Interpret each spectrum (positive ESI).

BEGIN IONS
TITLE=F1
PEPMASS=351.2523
67.0549 43 C5H7+
79.0548 54 C6H7+
81.0705 44 C6H9+
91.0547 60 C7H7+
93.0703 73 C7H9+
95.0860 32 C7H11+
105.0701 58 C8H9+
107.0858 42 C8H11+
119.0856 61 C9H11+
121.1013 35 C9H13+
131.0854 22 C10H11+
133.1011 48 C10H13+
135.1167 31 C10H15+
145.1012 22 C11H13+
147.1166 48 C11H15+
149.1324 18 C11H17+
159.1168 18 C12H15+
161.1323 43 C12H17+
175.1480 23 C13H19+
241.1947 36 C18H25+
259.2054 100 C18H27O+
351.2527 59 precursor
END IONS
Likely formula C21H34O4 ([M+H]+, ion C21H35O4+). Confidence 0.93. Energy setting: 27.5.

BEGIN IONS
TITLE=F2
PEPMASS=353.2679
55.0550 14 C4H7+
67.0549 96 C5H7+
69.0705 14 C5H9+
79.0548 41 C6H7+
81.0704 100 C6H9+
91.0546 19 C7H7+
93.0703 54 C7H9+
95.0859 71 C7H11+
105.0702 16 C8H9+
107.0858 33 C8H11+
109.1014 36 C8H13+
119.0855 13 C9H11+
121.1012 26 C9H13+
123.1169 20 C9H15+
131.0853 18 C10H11+
135.1167 24 C10H15+
145.1008 14 C11H13+
149.1323 18 C11H17+
173.1321 15 C13H17+
243.2104 21 C18H27+
261.2210 74 C18H29O+
353.2674 18 precursor
END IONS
A weak lead: MG 18:3, C21H36O4, [M+H]+. Confidence 0.57. Energy setting: 27.5.

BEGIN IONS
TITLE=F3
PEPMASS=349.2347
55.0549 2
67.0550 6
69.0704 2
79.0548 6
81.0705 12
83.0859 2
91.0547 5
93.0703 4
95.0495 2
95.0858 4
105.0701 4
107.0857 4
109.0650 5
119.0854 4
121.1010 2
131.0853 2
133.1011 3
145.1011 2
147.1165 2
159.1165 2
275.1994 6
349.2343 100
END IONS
Low-mass fragments fit 147.1165 C11H15+, 145.1011 C11H13+, 133.1011 C10H13+, 131.0853 C10H11+, 121.1010 C9H13+, 119.0854 C9H11+, 109.0650 C7H9O+, 107.0857 C8H11+, 105.0701 C8H9+, 95.0858 C7H11+, 95.0495 C6H7O+, 93.0703 C7H9+, 91.0547 C7H7+, 83.0859 C6H11+, 81.0705 C6H9+, 79.0548 C6H7+, 69.0704 C5H9+. Possible markers: 91.0547 (benzyl or tropylium). Energy setting: 27.5.

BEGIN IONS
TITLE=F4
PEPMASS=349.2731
55.0549 3 C4H7+
67.0548 3 C5H7+
69.0704 6 C5H9+
79.0547 3 C6H7+
81.0705 6 C6H9+
83.0861 2 C6H11+
93.0701 5 C7H9+
95.0860 5 C7H11+
105.0701 2 C8H9+
107.0857 4 C8H11+
109.0650 9 C7H9O+
119.0855 2 C9H11+
121.1011 2 C9H13+
123.0805 39 C8H11O+
133.1015 2 C10H13+
135.0803 4 C9H11O+
137.0958 2 C9H13O+
179.1428 27 C12H19O+
275.2023 2
293.2110 12 C18H29O3+
331.2620 4
349.2733 100 precursor
END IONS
Tentatively 12,15-Epoxy-13,14-dimethyleicosa-10,12,14-trienoic acid, CCCCCc1oc(C=CCCCCCCCCC(=O)O)c(C)c1C or a related isomer (C22H36O3, [M+H]+). Likely class: Fatty Acyls. Confidence 0.54. Energy setting: 27.5.
Ranked candidates for C22H36O3 [M+H]+: 12,15-Epoxy-13,14-dimethyleicosa-10,12,14-trienoic acid, CCCCCc1oc(C=CCCCCCCCCC(=O)O)c(C)c1C: 0.54 | not listed: 0.46

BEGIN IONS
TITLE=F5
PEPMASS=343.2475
55.0550 19 C4H7+
57.0343 19 C3H5O+
67.0550 87 C5H7+
69.0706 20 C5H9+
71.0498 19 C4H7O+
79.0548 35 C6H7+
81.0705 100 C6H9+
91.0546 22 C7H7+
93.0703 36 C7H9+
95.0860 80 C7H11+
105.0701 17 C8H9+
107.0858 25 C8H11+
109.1014 46 C8H13+
119.0858 14 C9H11+
121.1013 26 C9H13+
133.1011 18 C10H13+
135.1167 20 C10H15+
142.0319 16
233.1896 18 C16H25O+
251.2004 19 C16H27O2+
325.2371 19 C19H33O4+
343.2469 14 precursor
END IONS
Likely formula C19H34O5 ([M+H]+, ion C19H35O5+). Confidence 0.81. Energy setting: 27.5.

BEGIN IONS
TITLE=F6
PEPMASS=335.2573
55.0550 23 C4H7+
57.0343 19 C3H5O+
67.0549 87 C5H7+
69.0706 18 C5H9+
79.0548 40 C6H7+
81.0704 88 C6H9+
83.0859 8 C6H11+
91.0547 23 C7H7+
93.0703 48 C7H9+
95.0859 61 C7H11+
105.0702 14 C8H9+
107.0859 22 C8H11+
109.0651 8 C7H9O+
109.1013 27 C8H13+
119.0854 11 C9H11+
121.1012 19 C9H13+
123.0807 9 C8H11O+
123.1172 11 C9H15+
131.0857 8 C10H11+
133.1011 9 C10H13+
135.1169 12 C10H15+
335.2577 100 precursor
END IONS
A weak lead: MG 18:3, C21H36O4, [M+H-H2O]+. Confidence 0.60. Energy setting: 27.5.

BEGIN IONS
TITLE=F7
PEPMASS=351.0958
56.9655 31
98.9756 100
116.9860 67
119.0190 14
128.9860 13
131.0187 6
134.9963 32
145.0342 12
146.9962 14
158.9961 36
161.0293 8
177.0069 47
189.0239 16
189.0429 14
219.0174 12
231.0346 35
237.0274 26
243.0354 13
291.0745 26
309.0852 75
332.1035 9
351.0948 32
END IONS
Probably not a sample metabolite as such: calcium adduct ion, CaC12H23O9+. Confidence 0.72. Energy setting: 27.5.

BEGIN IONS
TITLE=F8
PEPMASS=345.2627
55.0550 75 C4H7+
57.0343 29 C3H5O+
67.0549 80 C5H7+
69.0705 88 C5H9+
79.0548 27 C6H7+
81.0704 100 C6H9+
83.0860 48 C6H11+
91.0546 18 C7H7+
93.0703 38 C7H9+
95.0859 97 C7H11+
97.0652 15 C6H9O+
97.1016 29 C7H13+
107.0857 22 C8H11+
109.1014 37 C8H13+
119.0855 15 C9H11+
121.1013 28 C9H13+
135.1167 30 C10H15+
157.1416 23
158.1443 21
235.2052 21 C16H27O+
327.2525 48 C19H35O4+
345.2629 50 precursor
END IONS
A weak lead: MG 16:1;O, C19H36O5, [M+H]+. Confidence 0.65. Energy setting: 27.5.

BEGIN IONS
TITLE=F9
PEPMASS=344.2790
55.0550 56 C4H7+
67.0548 24 C5H7+
71.0862 81 C5H11+
79.0547 26 C6H7+
81.0704 37 C6H9+
83.0861 36 C6H11+
91.0546 16 C7H7+
93.0703 29 C7H9+
95.0857 14 C7H11+
97.1015 74 C7H13+
99.0808 94 C6H11O+
105.0700 20 C8H9+
107.0859 33 C8H11+
109.1016 14 C8H13+
125.0961 91 C8H13O+
135.0802 24 C9H11O+
151.1113 16 C10H15O+
153.0908 15 C9H13O2+
203.1275 100 C10H19O4+
259.2063 14 C18H27O+
277.2160 71 C18H29O2+
291.2325 14 C19H31O2+
END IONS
Likely formula C19H34O4 ([M+NH4]+, ion C19H38NO4+). Likely class: Fatty Acyls. Confidence 0.90. Energy setting: 27.5.

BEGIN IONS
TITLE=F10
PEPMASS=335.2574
55.0550 23 C4H7+
57.0343 24 C3H5O+
67.0549 96 C5H7+
69.0706 19 C5H9+
79.0548 42 C6H7+
81.0704 87 C6H9+
83.0860 10 C6H11+
91.0548 21 C7H7+
93.0703 49 C7H9+
95.0859 64 C7H11+
105.0703 15 C8H9+
107.0857 19 C8H11+
109.1015 25 C8H13+
119.0854 13 C9H11+
121.1011 18 C9H13+
123.1171 10 C9H15+
131.0853 9 C10H11+
133.1011 8 C10H13+
135.1166 13 C10H15+
149.1327 10 C11H17+
179.1429 8 C12H19O+
335.2575 100 precursor
END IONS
A weak lead: MG 18:3, C21H36O4, [M+H-H2O]+. Confidence 0.60. Energy setting: 27.5.

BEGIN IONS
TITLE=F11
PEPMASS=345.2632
55.0551 73 C4H7+
57.0343 25 C3H5O+
67.0549 69 C5H7+
69.0706 85 C5H9+
79.0549 28 C6H7+
81.0704 100 C6H9+
83.0861 58 C6H11+
91.0547 23 C7H7+
93.0703 32 C7H9+
95.0859 98 C7H11+
97.0652 18 C6H9O+
97.1015 34 C7H13+
105.0703 20 C8H9+
107.0858 23 C8H11+
109.1014 41 C8H13+
121.1013 33 C9H13+
131.0491 20 C9H7O+
135.1167 32 C10H15+
137.0596 24 C8H9O2+
313.1065 47
327.2526 50 C19H35O4+
345.2633 57 precursor
END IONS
A weak lead: MG 16:1;O, C19H36O5, [M+H]+. Confidence 0.64. Energy setting: 27.5.

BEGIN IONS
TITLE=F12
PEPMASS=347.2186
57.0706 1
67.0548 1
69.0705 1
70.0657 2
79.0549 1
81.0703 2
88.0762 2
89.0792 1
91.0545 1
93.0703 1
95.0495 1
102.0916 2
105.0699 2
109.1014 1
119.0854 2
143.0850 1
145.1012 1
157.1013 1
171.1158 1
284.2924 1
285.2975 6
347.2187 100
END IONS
Low-mass fragments fit 145.1012 C11H13+, 119.0854 C9H11+, 109.1014 C8H13+, 105.0699 C8H9+, 102.0916 C5H12NO+, 95.0495 C6H7O+, 93.0703 C7H9+, 91.0545 C7H7+, 88.0762 C4H10NO+, 81.0703 C6H9+, 70.0657 C4H8N+, 69.0705 C5H9+, 67.0548 C5H7+. Possible markers: 91.0545 (benzyl or tropylium), 70.0657 (proline immonium). Energy setting: 27.5.

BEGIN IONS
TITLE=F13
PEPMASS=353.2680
55.0550 16 C4H7+
67.0549 96 C5H7+
69.0705 15 C5H9+
79.0548 39 C6H7+
81.0704 100 C6H9+
91.0546 19 C7H7+
93.0703 56 C7H9+
95.0859 72 C7H11+
105.0701 15 C8H9+
107.0858 33 C8H11+
109.1013 36 C8H13+
121.1012 29 C9H13+
123.1169 17 C9H15+
131.0854 20 C10H11+
133.1011 12 C10H13+
135.1167 24 C10H15+
145.1011 14 C11H13+
149.1323 18 C11H17+
173.1323 15 C13H17+
243.2103 18 C18H27+
261.2209 78 C18H29O+
353.2678 21 precursor
END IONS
A weak lead: MG 18:3, C21H36O4, [M+H]+. Confidence 0.57. Energy setting: 27.5.

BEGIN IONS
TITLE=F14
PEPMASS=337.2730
55.0550 38 C4H7+
57.0343 21 C3H5O+
67.0549 99 C5H7+
69.0706 49 C5H9+
71.0862 20 C5H11+
79.0548 38 C6H7+
81.0704 93 C6H9+
83.0860 23 C6H11+
91.0547 20 C7H7+
93.0703 49 C7H9+
95.0859 81 C7H11+
99.0807 14 C6H11O+
105.0702 14 C8H9+
107.0858 28 C8H11+
109.1013 30 C8H13+
121.1013 28 C9H13+
123.1168 13 C9H15+
133.1013 13 C10H13+
135.1167 19 C10H15+
207.1742 100 C14H23O+
305.2461 15
337.2733 82 precursor
END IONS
A weak lead: MG 18:2, C21H38O4, [M+H-H2O]+. Confidence 0.69. Energy setting: 27.5.

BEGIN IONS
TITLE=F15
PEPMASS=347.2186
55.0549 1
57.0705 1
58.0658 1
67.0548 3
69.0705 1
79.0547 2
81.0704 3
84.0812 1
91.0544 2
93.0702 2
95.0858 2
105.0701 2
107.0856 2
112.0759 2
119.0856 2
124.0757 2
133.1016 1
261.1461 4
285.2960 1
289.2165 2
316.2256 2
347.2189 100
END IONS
Low-mass fragments fit 133.1016 C10H13+, 124.0757 C7H10NO+, 119.0856 C9H11+, 112.0759 C6H10NO+, 107.0856 C8H11+, 105.0701 C8H9+, 95.0858 C7H11+, 93.0702 C7H9+, 91.0544 C7H7+, 84.0812 C5H10N+, 81.0704 C6H9+, 79.0547 C6H7+, 67.0548 C5H7+, 57.0705 C4H9+. Possible markers: 91.0544 (benzyl or tropylium), 84.0812 (lysine or pipecolate immonium). Energy setting: 27.5.

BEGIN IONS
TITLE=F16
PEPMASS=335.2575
55.0550 27 C4H7+
57.0343 28 C3H5O+
67.0549 100 C5H7+
69.0705 25 C5H9+
69.9569 7
79.0548 50 C6H7+
81.0705 85 C6H9+
83.0860 11 C6H11+
91.0547 23 C7H7+
93.0703 59 C7H9+
95.0495 7 C6H7O+
95.0859 69 C7H11+
105.0701 14 C8H9+
107.0858 26 C8H11+
109.1015 25 C8H13+
119.0856 10 C9H11+
121.1012 21 C9H13+
123.1167 8 C9H15+
131.0856 9 C10H11+
133.1014 8 C10H13+
135.1167 12 C10H15+
335.2574 94 precursor
END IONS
A weak lead: MG 18:3, C21H36O4, [M+H-H2O]+. Confidence 0.60. Energy setting: 27.5.

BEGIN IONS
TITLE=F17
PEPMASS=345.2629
55.0550 79 C4H7+
57.0343 26 C3H5O+
67.0550 85 C5H7+
69.0706 91 C5H9+
79.0548 28 C6H7+
81.0704 99 C6H9+
83.0861 49 C6H11+
91.0546 24 C7H7+
93.0703 39 C7H9+
95.0859 100 C7H11+
97.1016 35 C7H13+
105.0701 17 C8H9+
107.0858 26 C8H11+
109.1014 42 C8H13+
119.0856 17 C9H11+
121.1013 32 C9H13+
133.1008 15 C10H13+
135.1167 31 C10H15+
235.2052 20 C16H27O+
313.1056 15
327.2523 52
345.2627 47 precursor
END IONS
A weak lead: MG 16:1;O, C19H36O5, [M+H]+. Confidence 0.65. Energy setting: 27.5.

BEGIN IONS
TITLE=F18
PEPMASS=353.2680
67.0549 96 C5H7+
69.0705 15 C5H9+
79.0548 51 C6H7+
81.0704 100 C6H9+
91.0546 24 C7H7+
93.0703 65 C7H9+
95.0859 72 C7H11+
105.0703 19 C8H9+
107.0857 41 C8H11+
109.1013 30 C8H13+
121.1011 33 C9H13+
123.1168 14 C9H15+
131.0854 23 C10H11+
133.1012 14 C10H13+
135.1167 19 C10H15+
145.1011 17 C11H13+
147.1168 14 C11H15+
149.1324 21 C11H17+
163.1480 17 C12H19+
173.1319 17 C13H17+
243.2106 25 C18H27+
261.2211 67 C18H29O+
END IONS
A weak lead: MG 18:3, C21H36O4, [M+H]+. Confidence 0.57. Energy setting: 27.5.

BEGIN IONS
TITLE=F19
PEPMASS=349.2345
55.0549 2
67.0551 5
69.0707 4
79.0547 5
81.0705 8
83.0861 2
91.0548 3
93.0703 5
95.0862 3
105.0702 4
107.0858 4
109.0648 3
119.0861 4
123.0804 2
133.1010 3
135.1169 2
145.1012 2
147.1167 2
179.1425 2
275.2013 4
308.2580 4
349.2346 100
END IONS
Low-mass fragments fit 147.1167 C11H15+, 145.1012 C11H13+, 135.1169 C10H15+, 133.1010 C10H13+, 123.0804 C8H11O+, 119.0861 C9H11+, 109.0648 C7H9O+, 107.0858 C8H11+, 105.0702 C8H9+, 95.0862 C7H11+, 93.0703 C7H9+, 91.0548 C7H7+, 83.0861 C6H11+, 81.0705 C6H9+, 79.0547 C6H7+. Possible markers: 91.0548 (benzyl or tropylium). Energy setting: 27.5.

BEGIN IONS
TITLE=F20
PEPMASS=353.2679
55.0551 13 C4H7+
67.0550 84 C5H7+
69.0706 14 C5H9+
79.0549 63 C6H7+
81.0705 94 C6H9+
91.0546 22 C7H7+
93.0703 81 C7H9+
95.0860 85 C7H11+
105.0702 27 C8H9+
107.0857 43 C8H11+
109.1014 33 C8H13+
119.0861 14 C9H11+
121.1014 35 C9H13+
131.0856 30 C10H11+
133.1015 14 C10H13+
135.1169 29 C10H15+
145.1009 18 C11H13+
149.1326 26 C11H17+
163.1484 18 C12H19+
173.1322 19 C13H17+
243.2103 35 C18H27+
261.2211 100 C18H29O+
END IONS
A weak lead: MG 18:3, C21H36O4, [M+H]+. Confidence 0.57. Energy setting: 27.5.

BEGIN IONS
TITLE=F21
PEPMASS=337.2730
55.0550 38 C4H7+
57.0342 22 C3H5O+
57.0707 6 C4H9+
67.0549 83 C5H7+
69.0705 46 C5H9+
79.0548 21 C6H7+
81.0704 77 C6H9+
83.0860 25 C6H11+
91.0547 14 C7H7+
93.0703 21 C7H9+
95.0859 64 C7H11+
97.0652 5 C6H9O+
97.1016 13 C7H13+
105.0701 10 C8H9+
107.0857 11 C8H11+
109.1014 21 C8H13+
119.0856 7 C9H11+
121.1012 9 C9H13+
123.1167 8 C9H15+
133.1014 7 C10H13+
263.2363 6
337.2730 100 precursor
END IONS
Likely the lipid MG 18:2 (C21H38O4, [M+H-H2O]+). Confidence 0.70. Energy setting: 27.5.

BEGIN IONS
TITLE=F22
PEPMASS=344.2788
55.0550 62 C4H7+
67.0549 27 C5H7+
69.0705 15 C5H9+
71.0862 54 C5H11+
79.0548 29 C6H7+
81.0704 24 C6H9+
83.0860 42 C6H11+
91.0545 11 C7H7+
93.0703 21 C7H9+
97.1015 82 C7H13+
99.0807 44 C6H11O+
107.0858 40 C8H11+
125.0962 85 C8H13O+
135.0802 18 C9H11O+
135.1163 12 C10H15+
151.1118 16 C10H15O+
153.0911 14 C9H13O2+
203.1274 100 C10H19O4+
259.2051 11 C18H27O+
277.2158 59 C18H29O2+
291.2318 14 C19H31O2+
309.2420 21 C19H33O3+
END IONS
Likely formula C19H34O4 ([M+NH4]+, ion C19H38NO4+). Likely class: Fatty Acyls. Confidence 0.90. Energy setting: 27.5.

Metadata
Organism listed for the study: Bombax ceiba
MS platform: Q Exactive
Project: Reference metabolome of Bombax ceiba, several tissues, redundant spectra removed
